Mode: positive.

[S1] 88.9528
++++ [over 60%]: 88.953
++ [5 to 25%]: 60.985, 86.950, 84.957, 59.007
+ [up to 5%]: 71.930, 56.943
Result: Reads as inorganic or metal-containing ion. Elutes at 9.5 min.

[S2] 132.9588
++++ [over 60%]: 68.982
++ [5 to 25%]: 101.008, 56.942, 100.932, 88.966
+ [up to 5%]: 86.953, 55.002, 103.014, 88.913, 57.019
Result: Reads as inorganic or metal-containing ion. Elutes at 9.0 min.

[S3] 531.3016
++++ [over 60%]: 73.028 [C3H5O2+]
+++ [25 to 60%]: 89.059 [C4H9O2+], 133.086 [C6H13O3+]
++ [5 to 25%]: 279.841, 426.111, 117.053 [C5H9O3+]
+ [up to 5%]: 518.268, 87.044 [C4H7O2+], 503.306, 79.053, 279.160, 462.692, 462.289, 221.137, 205.105, 355.134, 163.078, 117.067
Result: Tentative composition C23H47O13+. Elutes at 9.4 min.
Chance of each structure for C23H46O13 [M+H]+: O=C(O)CCOCCOCCOCCOCCOCCOCCOCCOCCOCCOCCO: 11%; O=COCCOCCOCCOCCOCCOCCOCCOCCOCCOCCOCCO (in silico): 7%; COC(=O)COCCOCCOCCOCCOCCOCCOCCOCCOCCOCCO: 6%; not listed: 76%

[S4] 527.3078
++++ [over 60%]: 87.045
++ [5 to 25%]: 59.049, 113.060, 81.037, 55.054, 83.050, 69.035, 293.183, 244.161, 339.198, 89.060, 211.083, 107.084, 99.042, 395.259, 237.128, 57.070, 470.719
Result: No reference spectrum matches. No confident formula. Elutes at 9.3 min.

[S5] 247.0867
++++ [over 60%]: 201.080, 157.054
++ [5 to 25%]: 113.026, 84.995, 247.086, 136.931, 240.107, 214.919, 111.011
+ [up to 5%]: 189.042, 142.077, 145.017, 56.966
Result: Likely calcium adduct ion: CaC9H19O5+. Elutes at 9.9 min.

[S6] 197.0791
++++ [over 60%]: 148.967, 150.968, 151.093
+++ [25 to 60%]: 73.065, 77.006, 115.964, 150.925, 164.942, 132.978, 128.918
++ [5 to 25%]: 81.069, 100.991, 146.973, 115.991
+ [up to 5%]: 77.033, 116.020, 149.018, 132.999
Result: Tentative composition C8H14NaO4+. This ion alone may not settle the call. Much of the strong signal is not assigned to this ion. Elutes at 10.0 min.

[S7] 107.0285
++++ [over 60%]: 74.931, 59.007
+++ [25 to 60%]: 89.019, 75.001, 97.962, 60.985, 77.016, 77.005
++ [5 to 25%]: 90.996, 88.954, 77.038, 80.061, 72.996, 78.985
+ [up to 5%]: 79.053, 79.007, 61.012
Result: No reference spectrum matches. No confident formula. Precursor loses H2O to 89.019, C2H6O to 60.985. Elutes at 9.3 min.

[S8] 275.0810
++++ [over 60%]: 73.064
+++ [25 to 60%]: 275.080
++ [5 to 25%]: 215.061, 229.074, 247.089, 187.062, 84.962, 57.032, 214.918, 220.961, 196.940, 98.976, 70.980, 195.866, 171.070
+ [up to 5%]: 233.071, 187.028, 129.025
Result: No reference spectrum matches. Formula candidates: C9H15N4O4S+ (score 0.23, explains 58%). Precursor loses CH2O2 to 229.074, C2H4O2 to 215.061. Elutes at 9.9 min.

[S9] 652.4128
++++ [over 60%]: 89.060 [C4H9O2+], 133.085 [C6H13O3+], 177.112 [C8H17O4+]
++ [5 to 25%]: 87.043 [C4H7O2+], 131.085 [C10H11+], 73.064 [C4H9O+], 131.070 [C6H11O3+], 149.096 [C10H13O+], 115.075 [C6H11O2+], 141.090, 488.290, 407.905, 500.303, 635.385 [C28H59O15+ (NH3 lost)], 98.055, 83.048 [C5H7O+], 71.010, 125.093
Result: [M+NH4]+ of C28H58O15; best candidate, uncertain: HO-PEG14-OH, OCCOCCOCCOCCOCCOCCOCCOCCOCCOCCOCCOCCOCCOCCO. Class: Organooxygen compounds. Elutes at 9.6 min.
Chance of each structure for C28H58O15 [M+NH4]+: HO-PEG14-OH, OCCOCCOCCOCCOCCOCCOCCOCCOCCOCCOCCOCCOCCOCCO: 60%; not listed: 40%

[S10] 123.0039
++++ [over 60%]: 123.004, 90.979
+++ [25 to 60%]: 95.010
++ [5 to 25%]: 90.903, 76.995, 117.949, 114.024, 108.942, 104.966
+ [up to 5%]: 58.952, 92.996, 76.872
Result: Reads as inorganic or metal-containing ion. Elutes at 9.2 min.

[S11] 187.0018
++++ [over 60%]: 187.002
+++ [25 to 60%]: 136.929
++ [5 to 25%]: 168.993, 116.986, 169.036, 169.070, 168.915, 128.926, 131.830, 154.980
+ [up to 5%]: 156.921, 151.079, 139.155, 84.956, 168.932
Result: Reads as inorganic or metal-containing ion. This scan alone may not settle the call. Elutes at 9.7 min.

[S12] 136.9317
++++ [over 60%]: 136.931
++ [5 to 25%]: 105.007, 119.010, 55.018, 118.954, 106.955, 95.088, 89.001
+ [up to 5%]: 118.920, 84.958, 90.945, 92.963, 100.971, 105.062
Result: Reads as inorganic or metal-containing ion. This scan alone may not settle the call. Elutes at 9.5 min.

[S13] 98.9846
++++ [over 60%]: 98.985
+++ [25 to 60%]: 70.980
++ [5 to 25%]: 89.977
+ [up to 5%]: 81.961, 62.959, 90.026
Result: Reads as inorganic or metal-containing ion. This scan alone may not settle the call. Elutes at 9.1 min.

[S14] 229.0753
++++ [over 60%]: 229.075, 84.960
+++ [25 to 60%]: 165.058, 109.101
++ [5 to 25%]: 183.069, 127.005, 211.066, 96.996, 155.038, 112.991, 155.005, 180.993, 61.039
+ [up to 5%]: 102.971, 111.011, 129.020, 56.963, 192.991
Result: Likely calcium adduct ion: CaC9H17O4+. Elutes at 9.5 min.

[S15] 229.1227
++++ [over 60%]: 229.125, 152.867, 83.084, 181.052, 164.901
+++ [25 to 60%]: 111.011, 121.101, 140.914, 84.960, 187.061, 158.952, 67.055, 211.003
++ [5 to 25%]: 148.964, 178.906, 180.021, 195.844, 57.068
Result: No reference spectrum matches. No confident formula. Elutes at 9.9 min.

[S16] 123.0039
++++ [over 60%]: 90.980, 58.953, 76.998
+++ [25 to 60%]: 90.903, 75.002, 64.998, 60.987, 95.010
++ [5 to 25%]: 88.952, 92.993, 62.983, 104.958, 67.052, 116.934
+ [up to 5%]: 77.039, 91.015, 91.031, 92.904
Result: Reads as inorganic or metal-containing ion. This scan alone may not settle the call. Elutes at 9.7 min.

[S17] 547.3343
++++ [over 60%]: 89.060 [C4H9O2+]
+++ [25 to 60%]: 133.086 [C6H13O3+]
++ [5 to 25%]: 87.044 [C4H7O2+], 177.113 [C8H17O4+]
Result: Likely dodecaethylene glycol, OCCOCCOCCOCCOCCOCCOCCOCCOCCOCCOCCOCCO or a close isomer (C24H50O13, [M+H]+). Class: Organooxygen compounds. Elutes at 9.1 min.
Chance of each structure for C24H50O13 [M+H]+: dodecaethylene glycol, OCCOCCOCCOCCOCCOCCOCCOCCOCCOCCOCCOCCO: 46%; not listed: 54%

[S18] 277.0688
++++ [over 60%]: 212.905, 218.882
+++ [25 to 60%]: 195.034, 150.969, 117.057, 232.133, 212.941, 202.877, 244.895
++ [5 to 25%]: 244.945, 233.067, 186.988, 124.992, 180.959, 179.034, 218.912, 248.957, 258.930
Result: Ion formula C12H14NaO6+; adduct and structure open. This ion alone may not settle the call. Much of the strong signal is not assigned to this ion. Elutes at 9.0 min.

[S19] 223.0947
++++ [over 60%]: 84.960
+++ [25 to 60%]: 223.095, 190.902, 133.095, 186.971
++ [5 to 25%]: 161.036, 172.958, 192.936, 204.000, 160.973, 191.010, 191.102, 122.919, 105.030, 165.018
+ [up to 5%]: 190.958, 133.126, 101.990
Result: Tentative composition C10H16NaO4+. This scan alone may not settle the call. Much of the strong signal is not assigned to this ion. Elutes at 10.2 min.

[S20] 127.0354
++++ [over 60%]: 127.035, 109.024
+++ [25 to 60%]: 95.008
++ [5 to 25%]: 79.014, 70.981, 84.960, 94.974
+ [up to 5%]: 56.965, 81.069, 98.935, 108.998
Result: Likely magnesium adduct ion: MgC3H7N2O2+. This scan alone may not settle the call. Elutes at 9.2 min.

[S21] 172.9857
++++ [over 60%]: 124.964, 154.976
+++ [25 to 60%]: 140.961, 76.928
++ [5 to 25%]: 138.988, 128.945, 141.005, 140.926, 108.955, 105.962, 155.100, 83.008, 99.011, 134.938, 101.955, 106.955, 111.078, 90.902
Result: Reads as inorganic or metal-containing ion. This scan alone may not settle the call. Elutes at 9.2 min.

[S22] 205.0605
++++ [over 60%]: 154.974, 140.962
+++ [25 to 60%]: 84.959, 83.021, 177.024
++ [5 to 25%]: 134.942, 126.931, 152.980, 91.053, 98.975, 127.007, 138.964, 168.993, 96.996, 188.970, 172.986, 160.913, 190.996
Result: Ion formula C6H15NaO4P+; adduct and structure open. This ion alone may not settle the call. Much of the strong signal is not assigned to this ion. Elutes at 10.0 min.

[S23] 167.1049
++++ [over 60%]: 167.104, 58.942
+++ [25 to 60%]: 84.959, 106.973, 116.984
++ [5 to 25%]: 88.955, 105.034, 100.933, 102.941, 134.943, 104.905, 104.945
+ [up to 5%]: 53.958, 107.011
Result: Ion formula C8H16NaO2+; adduct and structure open. This ion alone may not settle the call. Much of the strong signal is not assigned to this ion. Elutes at 9.4 min.

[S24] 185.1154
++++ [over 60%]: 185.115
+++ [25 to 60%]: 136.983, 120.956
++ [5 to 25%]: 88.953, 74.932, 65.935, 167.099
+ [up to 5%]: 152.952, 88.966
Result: Ion formula C8H18NaO3+; adduct and structure open. This ion alone may not settle the call. Elutes at 9.1 min.

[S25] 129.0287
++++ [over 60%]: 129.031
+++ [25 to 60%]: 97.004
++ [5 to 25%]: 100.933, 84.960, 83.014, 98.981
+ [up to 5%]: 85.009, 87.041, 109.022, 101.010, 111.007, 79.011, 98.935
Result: Reads as inorganic or metal-containing ion. This scan alone may not settle the call. Elutes at 9.3 min.

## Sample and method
Source: Mus musculus
Instrument: 6545 Q-TOF LC/MS
Health: ARDS
Latitude and longitude as deposited: 40.00 N, 83.02 W
Material: bronchoalveolar lavage fluid
Treatment: ARDS, LPS
Extract: chloroform-methanol-water (1:3:1)
Data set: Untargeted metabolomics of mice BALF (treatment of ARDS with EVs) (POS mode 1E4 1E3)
Keywords: BALF, Mouse, ARDS, lung inflammation, Extracellular vesicles
